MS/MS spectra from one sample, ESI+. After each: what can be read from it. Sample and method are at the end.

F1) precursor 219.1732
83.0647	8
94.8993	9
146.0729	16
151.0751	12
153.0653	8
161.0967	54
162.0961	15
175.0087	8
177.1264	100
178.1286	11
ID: Best ion formula, uncertain: C15H23O+. The call may need more than this one scan. Observed at 7.9 min.
Assigned peaks: 177.1264: C12H17O+ loss of C3H6; 161.0967: C11H13O+ loss of C4H10

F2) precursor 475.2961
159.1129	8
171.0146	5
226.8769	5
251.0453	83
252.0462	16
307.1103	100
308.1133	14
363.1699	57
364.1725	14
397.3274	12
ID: Ion C28H44O4P+, likely [M+H]+ of C28H43O4P; structure open. Likely class: Organic phosphoric acids and derivatives. Observed at 8.4 min.
Chance of each structure for C28H43O4P [M+H]+: bis(2,4-ditert-butylphenyl) hydrogen phosphate, CC(C)(C)c1ccc(OP(=O)(O)Oc2ccc(C(C)(C)C)cc2C(C)(C)C)c(C(C)(C)C)c1: 30%; bis(2,6-ditert-butylphenyl) hydrogen phosphate, CC(C)(C)c1cccc(C(C)(C)C)c1OP(=O)(O)Oc1c(C(C)(C)C)cccc1C(C)(C)C: 7%; CC(C)(C)CC(C)(C)c1ccc(OP(=O)(O)Oc2ccc(C(C)(C)CC(C)(C)C)cc2)cc1: 4%; bis(3,5-ditert-butylphenyl) hydrogen phosphate, CC(C)(C)c1cc(OP(=O)(O)Oc2cc(C(C)(C)C)cc(C(C)(C)C)c2)cc(C(C)(C)C)c1: 3%; not listed: 56%
Assigned peaks: 363.1699: C20H28O4P+; 307.1103: C16H20O4P+; 251.0453: C12H12O4P+

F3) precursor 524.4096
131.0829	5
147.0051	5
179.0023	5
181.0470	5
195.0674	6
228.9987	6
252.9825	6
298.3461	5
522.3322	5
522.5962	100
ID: Best ion formula, uncertain: C27H59NO6P+. This scan alone may not settle the call. Much of the strong signal is not assigned to this ion. Observed at 8.6 min.

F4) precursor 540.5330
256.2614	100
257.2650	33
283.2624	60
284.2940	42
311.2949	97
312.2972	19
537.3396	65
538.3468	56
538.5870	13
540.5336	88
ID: The ion is C34H70NO3+. This scan alone may not settle the call. Observed at 9.0 min.

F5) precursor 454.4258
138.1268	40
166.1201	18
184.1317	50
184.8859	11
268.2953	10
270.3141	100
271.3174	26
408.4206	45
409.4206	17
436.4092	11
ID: Precursor loses CH2O2 to 408.4206. Low-mass fragments fit 138.1268 C9H16N+. Observed at 9.1 min.

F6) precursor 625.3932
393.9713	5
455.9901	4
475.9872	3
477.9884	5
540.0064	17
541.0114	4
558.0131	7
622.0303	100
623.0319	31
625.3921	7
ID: Best ion formula, uncertain: C34H57O10+. The call may need more than this one scan. Much of the strong signal is not assigned to this ion. Observed at 9.2 min.

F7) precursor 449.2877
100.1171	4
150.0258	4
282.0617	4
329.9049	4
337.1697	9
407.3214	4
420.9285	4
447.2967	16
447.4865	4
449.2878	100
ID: Unassigned. Observed at 9.4 min.

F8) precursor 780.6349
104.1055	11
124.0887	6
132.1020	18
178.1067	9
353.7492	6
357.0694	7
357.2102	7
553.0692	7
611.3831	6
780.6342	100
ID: Best ion formula, uncertain: C46H86NO8+. Observed at 9.9 min.

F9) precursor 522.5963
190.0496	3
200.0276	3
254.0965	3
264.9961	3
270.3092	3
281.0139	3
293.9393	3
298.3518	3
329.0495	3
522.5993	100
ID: Best ion formula, uncertain: C36H76N+. Observed at 11.0 min.

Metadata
Mass spectrometer: impact
Study design: Mouse caecum tissue extracts were profiled by untargeted LC-MS/MS to study metabolites linked to intestinal FXR agonism and colon cancer. Runs include healthy caecum samples, colorectal cancer samples, solvent blanks, wash runs and standard mixes.
Method: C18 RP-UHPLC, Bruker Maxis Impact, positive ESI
Run type: blank
Dataset: SEED Grants - Intestinal FXR agonism protects against colon cancer via secondary metabolites communication
Accession: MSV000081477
